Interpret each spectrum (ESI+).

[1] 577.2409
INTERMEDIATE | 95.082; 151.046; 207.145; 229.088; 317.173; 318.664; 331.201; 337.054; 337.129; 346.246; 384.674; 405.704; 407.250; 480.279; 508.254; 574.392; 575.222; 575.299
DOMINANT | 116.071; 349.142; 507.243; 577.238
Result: By mass alone: 116.071 C5H10NO2+. It comes off at 8.0 min.

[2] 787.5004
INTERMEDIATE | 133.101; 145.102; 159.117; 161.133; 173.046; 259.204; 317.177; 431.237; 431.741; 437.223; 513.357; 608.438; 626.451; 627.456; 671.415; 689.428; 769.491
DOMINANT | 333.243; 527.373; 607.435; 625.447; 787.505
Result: Precursor loses H2O to 769.491, C6H10O5 to 625.447, C6H12O6 to 607.435. By mass alone: 161.133 C12H17+, 159.117 C12H15+, 145.102 C11H13+, 133.101 C10H13+. It comes off at 8.0 min.

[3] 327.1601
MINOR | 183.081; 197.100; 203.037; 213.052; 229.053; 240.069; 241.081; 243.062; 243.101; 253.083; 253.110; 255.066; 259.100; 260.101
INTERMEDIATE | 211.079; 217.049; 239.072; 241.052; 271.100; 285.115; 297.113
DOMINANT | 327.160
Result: The ion is C20H23O4+. A better scan would help confirm this. It comes off at 8.0 min.

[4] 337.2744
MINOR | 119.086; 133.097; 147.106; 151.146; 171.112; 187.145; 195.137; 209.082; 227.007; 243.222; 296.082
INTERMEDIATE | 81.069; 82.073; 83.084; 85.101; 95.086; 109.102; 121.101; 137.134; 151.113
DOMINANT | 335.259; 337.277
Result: Tentative formulas, best first: C21H37O3+, score 0.71. Under C21H37O3+: fragment formulas: 195.137 C12H19O2+, 151.113 C10H15O+, 121.101 C9H13+, 119.086 C9H11+, 95.086 C7H11+, 85.101 C6H13+, 81.069 C6H9+. It comes off at 8.0 min.

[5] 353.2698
INTERMEDIATE | 79.054 [C6H7+]; 81.072; 95.085 [C7H11+]; 107.086 [C8H11+]; 109.103; 121.102; 123.116; 135.120; 138.100; 161.133 [C12H17+]; 163.145; 175.155; 177.164 [C13H21+]; 262.224; 279.233 [C18H31O2+ (loss of C3H6O2)]; 313.053; 335.257 [C21H35O3+ (loss of H2O)]; 349.064; 351.185
DOMINANT | 243.211 [C18H27+]; 261.222 [C18H29O+ (loss of C3H8O3)]; 353.270 [precursor]
Result: A weak lead: MG 18:3, C21H36O4, [M+H]+. Estimated probability 0.56. It comes off at 8.1 min.

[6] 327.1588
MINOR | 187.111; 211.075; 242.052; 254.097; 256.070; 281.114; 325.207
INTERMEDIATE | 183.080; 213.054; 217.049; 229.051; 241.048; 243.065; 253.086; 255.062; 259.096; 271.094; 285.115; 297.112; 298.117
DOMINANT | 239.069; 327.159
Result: Ion C20H23O4+, likely [M+H]+ of C20H22O4; structure open. It comes off at 8.1 min.

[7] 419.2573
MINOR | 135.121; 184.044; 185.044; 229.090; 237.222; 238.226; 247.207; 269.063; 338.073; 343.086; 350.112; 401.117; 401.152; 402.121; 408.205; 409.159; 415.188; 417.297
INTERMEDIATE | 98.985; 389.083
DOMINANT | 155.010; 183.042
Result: Tentative formulas, best first: C21H40O6P+, score 0.22. It comes off at 8.1 min.

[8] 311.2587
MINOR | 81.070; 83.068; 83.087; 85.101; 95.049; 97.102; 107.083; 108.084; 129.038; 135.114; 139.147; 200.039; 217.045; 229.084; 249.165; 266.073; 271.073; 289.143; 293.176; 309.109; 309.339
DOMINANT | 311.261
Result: By mass alone: 139.147 C10H19+, 97.102 C7H13+, 85.101 C6H13+, 81.070 C6H9+. It comes off at 8.1 min.

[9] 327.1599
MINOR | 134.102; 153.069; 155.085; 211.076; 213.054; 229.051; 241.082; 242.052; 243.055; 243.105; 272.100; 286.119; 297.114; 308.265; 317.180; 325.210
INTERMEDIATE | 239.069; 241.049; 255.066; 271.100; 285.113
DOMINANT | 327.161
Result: Ion C20H23O4+, likely [M+H]+ of C20H22O4; structure open. It comes off at 8.1 min.

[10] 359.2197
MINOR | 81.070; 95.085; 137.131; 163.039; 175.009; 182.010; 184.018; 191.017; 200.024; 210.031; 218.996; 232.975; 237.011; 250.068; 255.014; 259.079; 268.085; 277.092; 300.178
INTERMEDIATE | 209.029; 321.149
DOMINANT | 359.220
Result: Tentative composition C20H32NaO4+. It comes off at 8.2 min.

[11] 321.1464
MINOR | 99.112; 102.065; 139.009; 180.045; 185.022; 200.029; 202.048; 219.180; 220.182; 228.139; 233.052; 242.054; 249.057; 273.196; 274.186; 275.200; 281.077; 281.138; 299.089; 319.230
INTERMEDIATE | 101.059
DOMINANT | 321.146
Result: Tentative composition C19H22NaO3+. A better scan would help confirm this. It comes off at 8.2 min.

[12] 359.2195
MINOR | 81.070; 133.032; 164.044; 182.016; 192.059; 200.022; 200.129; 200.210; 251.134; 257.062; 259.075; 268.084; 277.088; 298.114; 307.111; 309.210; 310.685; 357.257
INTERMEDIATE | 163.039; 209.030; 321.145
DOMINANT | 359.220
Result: Tentative composition C20H32NaO4+. It comes off at 8.2 min.

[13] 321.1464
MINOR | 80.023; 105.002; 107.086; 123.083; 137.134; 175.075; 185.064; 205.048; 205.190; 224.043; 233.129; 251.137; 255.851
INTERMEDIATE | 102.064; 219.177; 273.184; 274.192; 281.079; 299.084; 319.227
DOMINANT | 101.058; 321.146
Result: Tentative composition C19H22NaO3+. A better scan would help confirm this. It comes off at 8.2 min.

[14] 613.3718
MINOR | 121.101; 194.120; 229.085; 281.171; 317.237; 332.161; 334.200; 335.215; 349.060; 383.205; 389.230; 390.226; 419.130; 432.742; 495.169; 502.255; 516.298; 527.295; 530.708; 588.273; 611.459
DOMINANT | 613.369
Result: Tentative composition C34H54NaO8+. It comes off at 8.2 min.

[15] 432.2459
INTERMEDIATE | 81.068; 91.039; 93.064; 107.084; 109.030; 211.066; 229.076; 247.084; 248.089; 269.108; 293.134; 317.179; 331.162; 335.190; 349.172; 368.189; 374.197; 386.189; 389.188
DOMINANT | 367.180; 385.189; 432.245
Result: By mass alone: 91.039 C3H7O3+. It comes off at 8.2 min.

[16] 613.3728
MINOR | 95.048; 144.090; 147.117 [C11H15+]; 221.122; 223.104; 247.131 [C13H20NaO3+]; 248.150; 281.173; 303.152; 334.205; 375.178; 382.703; 389.169; 389.228 [C21H34NaO5+]; 414.679; 466.235; 501.279; 516.292; 525.327; 611.356
INTERMEDIATE | 333.205
DOMINANT | 613.372 [precursor]
Result: The ion is C34H54NaO8+. A better scan would help confirm this. Estimated probability 0.94. It comes off at 8.2 min.

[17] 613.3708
MINOR | 135.118; 181.083 [C8H14NaO3+]; 189.128 [C13H17O+]; 247.129 [C13H20NaO3+]; 281.173; 303.159 [C18H23O4+]; 304.161; 329.125 [C15H21O8+]; 334.140; 334.208; 356.232; 389.231; 390.233; 499.298; 501.300; 515.296 [C28H44NaO7+ (loss of C6H10O)]; 531.285; 610.461; 611.350; 611.479
INTERMEDIATE | 333.205
DOMINANT | 613.372 [precursor]
Result: The ion is C34H54NaO8+. A better scan would help confirm this. Estimated probability 0.94. It comes off at 8.3 min.

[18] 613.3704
MINOR | 77.039 [C6H5+]; 79.052; 83.050 [C5H7O+]; 146.103; 185.135; 211.145; 247.134 [C15H19O3+]; 281.178; 303.159 [C18H23O4+]; 304.161; 334.201; 381.176; 389.228 [C21H34NaO5+]; 389.276; 390.225; 468.679; 501.282; 502.771; 515.306; 516.285
INTERMEDIATE | 333.203 [C18H30NaO4+]
DOMINANT | 613.371 [precursor]
Result: Tentative composition C34H54NaO8+. Estimated probability 0.82. It comes off at 8.3 min.

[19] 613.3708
MINOR | 119.084; 171.123; 183.070; 238.127; 247.136; 273.043; 281.076; 281.170; 303.156 [C16H24NaO4+]; 334.114; 334.205; 353.120 [C15H22NaO8+]; 385.180; 389.231; 390.236; 400.119; 433.240; 461.737; 515.299; 610.279
INTERMEDIATE | 333.204 [C18H30NaO4+]
DOMINANT | 613.371 [precursor]
Result: The ion is C34H54NaO8+. A better scan would help confirm this. Estimated probability 0.94. It comes off at 8.3 min.

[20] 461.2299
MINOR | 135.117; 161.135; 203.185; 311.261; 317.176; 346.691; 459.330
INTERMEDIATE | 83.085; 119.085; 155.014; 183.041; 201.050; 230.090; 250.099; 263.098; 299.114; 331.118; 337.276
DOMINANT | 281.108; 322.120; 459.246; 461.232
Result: By mass alone: 135.117 C10H15+, 119.085 C9H11+, 83.085 C6H11+. It comes off at 8.4 min.

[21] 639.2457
MINOR | 466.200 [C30H28NO4+]; 479.212; 480.218 [C31H30NO4+]; 506.196 [C32H28NO5+]; 507.242 [C31H31N4O3+]; 508.257 [C32H34N3O3+]; 517.222; 519.230 [C33H31N2O4+]; 535.239; 536.234; 537.212 [C31H29N4O5+]; 540.236 [C33H34NO6+ (loss of C2HN3O2)]; 551.232 [C34H33NO6+•]; 553.239; 561.213 [C33H29N4O5+ (loss of C2H6O3)]; 580.231; 621.250; 622.239 [C35H34N4O7+•]
INTERMEDIATE | 465.194; 552.236; 579.228
DOMINANT | 639.248 [precursor]
Result: Ion C35H35N4O8+, likely [M+H]+ of C35H34N4O8; structure open. Likely class: Tetrapyrroles and derivatives. A better scan would help confirm this. Estimated probability 0.89. It comes off at 8.4 min.

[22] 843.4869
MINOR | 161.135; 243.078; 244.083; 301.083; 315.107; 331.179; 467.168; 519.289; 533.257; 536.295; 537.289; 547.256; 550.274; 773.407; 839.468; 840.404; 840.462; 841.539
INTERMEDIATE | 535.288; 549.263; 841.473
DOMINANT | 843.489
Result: Tentative composition C45H72NaO13+. A better scan would help confirm this. It comes off at 8.4 min.

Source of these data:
Source: Citrus sinensis
Acquired on: maXis 4G
Preparation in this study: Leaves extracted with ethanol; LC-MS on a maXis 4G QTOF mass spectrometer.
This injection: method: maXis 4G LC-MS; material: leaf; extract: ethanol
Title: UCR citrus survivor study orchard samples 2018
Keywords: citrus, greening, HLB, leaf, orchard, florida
